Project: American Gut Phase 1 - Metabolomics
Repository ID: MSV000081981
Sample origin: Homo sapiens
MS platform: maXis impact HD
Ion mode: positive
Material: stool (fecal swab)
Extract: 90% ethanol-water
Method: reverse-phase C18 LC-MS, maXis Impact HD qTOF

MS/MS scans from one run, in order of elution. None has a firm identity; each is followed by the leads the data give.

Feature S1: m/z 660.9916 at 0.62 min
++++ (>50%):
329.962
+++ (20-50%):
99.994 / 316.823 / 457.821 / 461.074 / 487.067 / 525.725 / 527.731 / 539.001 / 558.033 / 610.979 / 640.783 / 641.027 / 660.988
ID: Reads as inorganic or metal-containing ion. (p = 0.65)

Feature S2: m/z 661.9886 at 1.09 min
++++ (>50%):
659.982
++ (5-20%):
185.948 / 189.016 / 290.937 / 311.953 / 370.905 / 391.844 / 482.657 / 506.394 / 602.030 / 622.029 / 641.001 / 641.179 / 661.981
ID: Reads as inorganic or metal-containing ion. (p = 0.65)

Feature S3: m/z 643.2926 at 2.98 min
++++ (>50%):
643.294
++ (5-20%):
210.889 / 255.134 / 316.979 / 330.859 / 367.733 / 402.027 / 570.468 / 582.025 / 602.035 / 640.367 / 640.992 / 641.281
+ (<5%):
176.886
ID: Ion formula probably C26H52KO15+. Another ion of the same compound would help confirm this.

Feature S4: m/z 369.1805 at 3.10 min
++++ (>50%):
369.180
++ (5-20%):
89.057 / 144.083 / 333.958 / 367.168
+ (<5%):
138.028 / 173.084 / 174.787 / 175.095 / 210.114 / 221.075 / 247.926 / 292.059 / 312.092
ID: Ion formula probably C21H25N2O4+.

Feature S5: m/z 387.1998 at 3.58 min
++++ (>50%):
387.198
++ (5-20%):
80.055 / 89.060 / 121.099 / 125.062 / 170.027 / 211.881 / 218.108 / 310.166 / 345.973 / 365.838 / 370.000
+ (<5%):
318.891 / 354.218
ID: Ion formula probably C17H32NaO8+. Another ion of the same compound would help confirm this.

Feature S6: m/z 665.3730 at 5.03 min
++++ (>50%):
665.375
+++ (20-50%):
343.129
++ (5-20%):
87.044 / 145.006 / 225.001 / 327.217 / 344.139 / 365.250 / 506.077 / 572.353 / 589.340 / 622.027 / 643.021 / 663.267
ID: Ion formula C30H58NaO14+; adduct and structure open. Another ion of the same compound would help confirm this.

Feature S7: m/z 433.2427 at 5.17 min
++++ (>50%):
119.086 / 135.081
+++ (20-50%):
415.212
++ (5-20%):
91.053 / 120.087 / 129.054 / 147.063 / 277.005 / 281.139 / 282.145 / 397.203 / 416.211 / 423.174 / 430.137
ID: By mass alone: 135.081 C9H11O+, 119.086 C9H11+.

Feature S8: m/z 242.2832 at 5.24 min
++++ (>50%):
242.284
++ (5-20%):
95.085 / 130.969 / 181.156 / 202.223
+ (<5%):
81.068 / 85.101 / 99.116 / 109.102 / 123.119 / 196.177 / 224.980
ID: Ion formula probably C16H36N+. This scan alone may not settle the call.

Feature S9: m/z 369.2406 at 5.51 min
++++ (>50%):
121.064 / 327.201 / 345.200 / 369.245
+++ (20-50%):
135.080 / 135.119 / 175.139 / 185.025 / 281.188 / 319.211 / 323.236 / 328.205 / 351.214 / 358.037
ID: Neutral losses: CH2O2 to 323.236.

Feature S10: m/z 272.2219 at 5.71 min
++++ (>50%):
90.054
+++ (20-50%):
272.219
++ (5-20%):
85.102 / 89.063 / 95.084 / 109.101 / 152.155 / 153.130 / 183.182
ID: Peaks explained: 109.101 C8H13+, 90.054 C3H8NO2+. Likely 2-(dodecanoylamino)propanoic acid, CCCCCCCCCCCC(=O)NC(C)C(=O)O or a close isomer (C15H29NO3, [M+H]+). Likely class: Carboxylic acids and derivatives. (p = 0.80).
Candidates for C15H29NO3 [M+H]+, with the chance of each: 2-(dodecanoylamino)propanoic acid, CCCCCCCCCCCC(=O)NC(C)C(=O)O 0.39 | N-Dodecanoyl-N-methylglycine, CCCCCCCCCCCC(=O)N(C)CC(=O)O 0.17 | something else 0.44

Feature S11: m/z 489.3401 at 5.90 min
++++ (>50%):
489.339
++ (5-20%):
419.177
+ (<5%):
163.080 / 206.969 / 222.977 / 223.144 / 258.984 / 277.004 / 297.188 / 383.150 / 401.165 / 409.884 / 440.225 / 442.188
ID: Ion formula probably C24H50NaO8+. Another ion of the same compound would help confirm this.

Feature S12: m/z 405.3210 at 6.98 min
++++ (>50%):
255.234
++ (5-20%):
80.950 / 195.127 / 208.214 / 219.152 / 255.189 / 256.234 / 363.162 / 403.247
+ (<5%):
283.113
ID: Ion formula C22H45O6+; adduct and structure open. This scan alone may not settle the call.

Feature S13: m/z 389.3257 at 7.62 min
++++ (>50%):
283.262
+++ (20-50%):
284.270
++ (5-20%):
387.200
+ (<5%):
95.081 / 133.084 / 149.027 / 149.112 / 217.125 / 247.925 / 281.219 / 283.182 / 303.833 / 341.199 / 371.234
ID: Likely 2-[2-(2-hydroxyethoxy)ethoxy]ethyl hexadecanoate, CCCCCCCCCCCCCCCC(=O)OCCOCCOCCO or a close isomer (C22H44O5, [M+H]+). Likely class: Fatty Acyls. (p = 0.76).
Candidates for C22H44O5 [M+H]+, with the chance of each: 2-[2-(2-hydroxyethoxy)ethoxy]ethyl hexadecanoate, CCCCCCCCCCCCCCCC(=O)OCCOCCOCCO 0.76 | something else 0.24

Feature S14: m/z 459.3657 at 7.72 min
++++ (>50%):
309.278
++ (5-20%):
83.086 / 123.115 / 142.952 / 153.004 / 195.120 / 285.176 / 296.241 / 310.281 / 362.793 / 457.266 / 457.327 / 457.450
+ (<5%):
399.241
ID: Ion C26H51O6+, likely [M+H]+ of C26H50O6; structure open. This scan alone may not settle the call. (p = 0.77)

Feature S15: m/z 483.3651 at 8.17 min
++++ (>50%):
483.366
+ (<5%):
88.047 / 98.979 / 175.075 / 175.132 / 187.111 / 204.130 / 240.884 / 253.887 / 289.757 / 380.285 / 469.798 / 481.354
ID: Ion formula C26H52NaO6+; adduct and structure open. Another ion of the same compound would help confirm this.

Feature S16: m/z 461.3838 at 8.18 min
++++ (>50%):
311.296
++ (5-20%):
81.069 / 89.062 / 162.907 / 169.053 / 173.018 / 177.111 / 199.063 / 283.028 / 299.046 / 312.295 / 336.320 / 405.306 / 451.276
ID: Main product ions: 311.296 C20H39O2+, 81.069 C6H9+. Ion C26H53O6+, likely [M+H]+ of C26H52O6; structure open. (p = 0.79).
Candidates for C26H52O6 [M+H]+, with the chance of each: 2-[2-[2-(2-hydroxyethoxy)ethoxy]ethoxy]ethyl octadecanoate, CCCCCCCCCCCCCCCCCC(=O)OCCOCCOCCOCCO 0.38 | something else 0.62

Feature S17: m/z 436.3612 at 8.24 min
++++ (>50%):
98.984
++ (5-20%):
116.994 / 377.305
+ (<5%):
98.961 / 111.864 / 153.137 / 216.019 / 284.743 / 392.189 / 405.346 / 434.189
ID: Ion formula probably C24H52O4P+. What was isolated is the M+1 isotope of that ion. (p = 0.70)

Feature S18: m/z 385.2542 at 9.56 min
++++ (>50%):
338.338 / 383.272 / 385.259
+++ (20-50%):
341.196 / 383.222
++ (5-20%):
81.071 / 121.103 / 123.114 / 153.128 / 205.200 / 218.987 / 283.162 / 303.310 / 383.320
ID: By mass alone: 153.128 C10H17O+, 81.071 C6H9+.

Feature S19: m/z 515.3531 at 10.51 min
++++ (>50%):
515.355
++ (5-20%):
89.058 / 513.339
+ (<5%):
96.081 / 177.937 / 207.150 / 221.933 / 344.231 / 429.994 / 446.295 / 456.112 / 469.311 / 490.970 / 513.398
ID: Neutral losses: C2H6O to 469.311. By mass alone: 96.081 C6H10N+.
